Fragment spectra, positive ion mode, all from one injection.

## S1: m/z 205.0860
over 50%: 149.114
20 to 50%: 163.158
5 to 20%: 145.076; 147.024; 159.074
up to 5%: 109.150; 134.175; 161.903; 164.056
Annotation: Best ion formula, uncertain: C12H13O3+. This scan alone may not settle the call. Much of the strong signal is not assigned to this ion. Eluted at 676 s.

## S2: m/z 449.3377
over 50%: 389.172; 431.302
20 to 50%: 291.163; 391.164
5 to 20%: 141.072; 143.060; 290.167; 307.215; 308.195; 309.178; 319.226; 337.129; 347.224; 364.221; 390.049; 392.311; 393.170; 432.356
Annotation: Best ion formula, uncertain: C26H45N2O4+. Eluted at 683 s.

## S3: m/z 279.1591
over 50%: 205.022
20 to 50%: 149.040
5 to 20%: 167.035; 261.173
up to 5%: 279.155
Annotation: Composition C16H23O4+; not identified further. This scan alone may not settle the call. Much of the strong signal is not assigned to this ion. Eluted at 686 s.

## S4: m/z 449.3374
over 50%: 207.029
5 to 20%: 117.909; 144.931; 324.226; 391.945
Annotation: Best ion formula, uncertain: C26H45N2O4+. This scan alone may not settle the call. Much of the strong signal is not assigned to this ion. Eluted at 690 s.

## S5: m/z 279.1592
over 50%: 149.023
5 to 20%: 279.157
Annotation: [M+H]+ of C16H22O4; a weak lead is Dibutyl phthalate, CCCCOC(=O)c1ccccc1C(=O)OCCCC or something close to it. Eluted at 694 s.
Peak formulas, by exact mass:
- 149.023 C8H5O3+
- 279.157 C16H23O4+ (precursor)
Possible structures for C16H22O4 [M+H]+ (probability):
- 0.52 Dibutyl phthalate, CCCCOC(=O)c1ccccc1C(=O)OCCCC
- 0.08 Diisobutyl phthalate, CC(C)COC(=O)c1ccccc1C(=O)OCC(C)C
- 0.05 Octyl hydrogen phthalate, CCCCCCCCOC(=O)c1ccccc1C(=O)O
- 0.35 something else

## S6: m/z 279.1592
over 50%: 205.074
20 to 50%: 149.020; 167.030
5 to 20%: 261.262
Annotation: Composition C16H23O4+; not identified further. This scan alone may not settle the call. Much of the strong signal is not assigned to this ion. Eluted at 694 s.

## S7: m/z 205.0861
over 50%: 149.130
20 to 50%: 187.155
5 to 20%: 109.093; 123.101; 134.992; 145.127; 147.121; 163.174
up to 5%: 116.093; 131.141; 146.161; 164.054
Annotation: Best ion formula, uncertain: C12H13O3+. This scan alone may not settle the call. Much of the strong signal is not assigned to this ion. Eluted at 699 s.

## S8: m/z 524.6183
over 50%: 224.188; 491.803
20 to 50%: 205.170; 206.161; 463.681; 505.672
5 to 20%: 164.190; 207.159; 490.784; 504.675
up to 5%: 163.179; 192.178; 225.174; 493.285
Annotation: Likely inorganic or metal-containing ion. This scan alone may not settle the call. Eluted at 703 s.

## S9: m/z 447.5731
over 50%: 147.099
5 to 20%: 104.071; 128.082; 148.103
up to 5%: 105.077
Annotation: Fragments with one fitting formula: 128.082 C5H10N3O+, 104.071 C4H10NO2+. Eluted at 707 s.

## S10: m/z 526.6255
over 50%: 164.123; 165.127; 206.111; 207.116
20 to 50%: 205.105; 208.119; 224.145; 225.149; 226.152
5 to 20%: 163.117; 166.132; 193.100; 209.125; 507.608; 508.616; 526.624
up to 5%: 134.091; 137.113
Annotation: Mass differences fit H2O to 508.616. Fragments with one fitting formula: 165.127 C11H17O+. Eluted at 709 s.

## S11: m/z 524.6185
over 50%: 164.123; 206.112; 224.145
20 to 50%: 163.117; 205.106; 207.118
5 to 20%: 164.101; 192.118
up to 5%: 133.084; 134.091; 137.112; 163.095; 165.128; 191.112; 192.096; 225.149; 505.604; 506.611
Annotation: Likely inorganic or metal-containing ion. This scan alone may not settle the call. Eluted at 715 s.

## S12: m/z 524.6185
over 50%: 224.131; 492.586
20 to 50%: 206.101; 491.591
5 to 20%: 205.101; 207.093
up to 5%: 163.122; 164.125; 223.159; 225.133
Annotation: Likely inorganic or metal-containing ion. Eluted at 715 s.

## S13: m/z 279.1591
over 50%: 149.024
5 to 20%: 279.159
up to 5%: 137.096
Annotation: [M+H]+ of C16H22O4; a weak lead is Dibutyl phthalate, CCCCOC(=O)c1ccccc1C(=O)OCCCC or something close to it. Eluted at 715 s.
Peak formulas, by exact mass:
- 149.024 C8H5O3+
- 279.159 C16H23O4+ (precursor)
Possible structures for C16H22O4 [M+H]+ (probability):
- 0.52 Dibutyl phthalate, CCCCOC(=O)c1ccccc1C(=O)OCCCC
- 0.07 Diisobutyl phthalate, CC(C)COC(=O)c1ccccc1C(=O)OCC(C)C
- 0.04 Octyl hydrogen phthalate, CCCCCCCCOC(=O)c1ccccc1C(=O)O
- 0.37 something else

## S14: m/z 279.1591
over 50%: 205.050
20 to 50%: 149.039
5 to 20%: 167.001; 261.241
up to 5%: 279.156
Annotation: Composition C16H23O4+; not identified further. This scan alone may not settle the call. Much of the strong signal is not assigned to this ion. Eluted at 715 s.

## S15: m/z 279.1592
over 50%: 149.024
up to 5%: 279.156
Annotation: Likely formula C16H22O4 ([M+H]+, ion C16H23O4+). Eluted at 734 s.
Peak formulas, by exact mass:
- 149.024 C8H5O3+
- 279.156 C16H23O4+ (precursor)
Possible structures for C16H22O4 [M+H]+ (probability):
- 0.30 Dibutyl phthalate, CCCCOC(=O)c1ccccc1C(=O)OCCCC
- 0.06 Octyl hydrogen phthalate, CCCCCCCCOC(=O)c1ccccc1C(=O)O
- 0.05 Diisobutyl phthalate, CC(C)COC(=O)c1ccccc1C(=O)OCC(C)C
- 0.59 something else

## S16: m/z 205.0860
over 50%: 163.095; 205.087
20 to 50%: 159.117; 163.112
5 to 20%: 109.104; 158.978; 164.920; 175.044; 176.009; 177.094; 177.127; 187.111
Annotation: Best ion formula, uncertain: C12H13O3+. This scan alone may not settle the call. Eluted at 734 s.

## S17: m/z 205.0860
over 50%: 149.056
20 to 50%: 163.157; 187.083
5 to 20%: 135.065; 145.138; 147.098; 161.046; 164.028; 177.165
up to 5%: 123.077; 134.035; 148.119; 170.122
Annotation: Best ion formula, uncertain: C12H13O3+. This scan alone may not settle the call. Much of the strong signal is not assigned to this ion. Eluted at 735 s.

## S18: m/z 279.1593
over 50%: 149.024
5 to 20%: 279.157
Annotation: [M+H]+ of C16H22O4; a weak lead is Dibutyl phthalate, CCCCOC(=O)c1ccccc1C(=O)OCCCC or something close to it. Likely class: Benzene and substituted derivatives. Eluted at 742 s.
Peak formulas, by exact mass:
- 149.024 C8H5O3+
- 279.157 C16H23O4+ (precursor)
Possible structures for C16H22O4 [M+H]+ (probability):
- 0.36 Dibutyl phthalate, CCCCOC(=O)c1ccccc1C(=O)OCCCC
- 0.07 Diisobutyl phthalate, CC(C)COC(=O)c1ccccc1C(=O)OCC(C)C
- 0.06 Octyl hydrogen phthalate, CCCCCCCCOC(=O)c1ccccc1C(=O)O
- 0.51 something else

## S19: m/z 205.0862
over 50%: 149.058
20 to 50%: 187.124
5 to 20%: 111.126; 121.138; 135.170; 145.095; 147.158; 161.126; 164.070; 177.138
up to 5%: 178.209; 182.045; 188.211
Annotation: Best ion formula, uncertain: C12H13O3+. This scan alone may not settle the call. Much of the strong signal is not assigned to this ion. Eluted at 743 s.

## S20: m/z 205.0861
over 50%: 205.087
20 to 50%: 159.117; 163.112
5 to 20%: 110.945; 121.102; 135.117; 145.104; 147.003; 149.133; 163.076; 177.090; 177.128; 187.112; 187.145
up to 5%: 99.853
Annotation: Best ion formula, uncertain: C12H13O3+. This scan alone may not settle the call. Eluted at 752 s.

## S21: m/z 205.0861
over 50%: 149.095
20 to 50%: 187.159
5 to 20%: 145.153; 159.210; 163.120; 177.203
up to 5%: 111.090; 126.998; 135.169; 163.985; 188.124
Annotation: Best ion formula, uncertain: C12H13O3+. This scan alone may not settle the call. Eluted at 753 s.

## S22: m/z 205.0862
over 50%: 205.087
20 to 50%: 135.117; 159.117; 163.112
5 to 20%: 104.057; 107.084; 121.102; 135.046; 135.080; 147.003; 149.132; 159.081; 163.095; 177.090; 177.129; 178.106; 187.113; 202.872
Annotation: Best ion formula, uncertain: C12H13O3+. This scan alone may not settle the call. Eluted at 764 s.

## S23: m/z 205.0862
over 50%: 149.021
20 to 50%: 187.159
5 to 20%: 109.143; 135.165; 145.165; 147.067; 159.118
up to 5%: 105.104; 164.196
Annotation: Best ion formula, uncertain: C12H13O3+. This scan alone may not settle the call. Much of the strong signal is not assigned to this ion. Eluted at 764 s.

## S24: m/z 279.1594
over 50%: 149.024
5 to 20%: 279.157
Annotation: [M+H]+ of C16H22O4; a weak lead is Dibutyl phthalate, CCCCOC(=O)c1ccccc1C(=O)OCCCC or something close to it. Likely class: Benzene and substituted derivatives. Eluted at 771 s.
Peak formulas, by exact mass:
- 149.024 C8H5O3+
- 279.157 C16H23O4+ (precursor)
Possible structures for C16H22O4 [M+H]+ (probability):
- 0.52 Dibutyl phthalate, CCCCOC(=O)c1ccccc1C(=O)OCCCC
- 0.05 Octyl hydrogen phthalate, CCCCCCCCOC(=O)c1ccccc1C(=O)O
- 0.05 Diisobutyl phthalate, CC(C)COC(=O)c1ccccc1C(=O)OCC(C)C
- 0.38 something else

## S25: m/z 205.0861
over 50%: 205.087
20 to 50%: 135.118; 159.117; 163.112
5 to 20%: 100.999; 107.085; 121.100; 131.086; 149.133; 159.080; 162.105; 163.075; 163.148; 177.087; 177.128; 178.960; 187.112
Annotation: Best ion formula, uncertain: C12H13O3+. This scan alone may not settle the call. Eluted at 774 s.

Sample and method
Acquired on: LTQ Velos ETD
Preparation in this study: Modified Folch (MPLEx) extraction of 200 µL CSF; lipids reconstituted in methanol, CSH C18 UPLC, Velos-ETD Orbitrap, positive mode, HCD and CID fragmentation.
Run type: pooled QC
Method: lipidomics LC-MS/MS positive mode
Data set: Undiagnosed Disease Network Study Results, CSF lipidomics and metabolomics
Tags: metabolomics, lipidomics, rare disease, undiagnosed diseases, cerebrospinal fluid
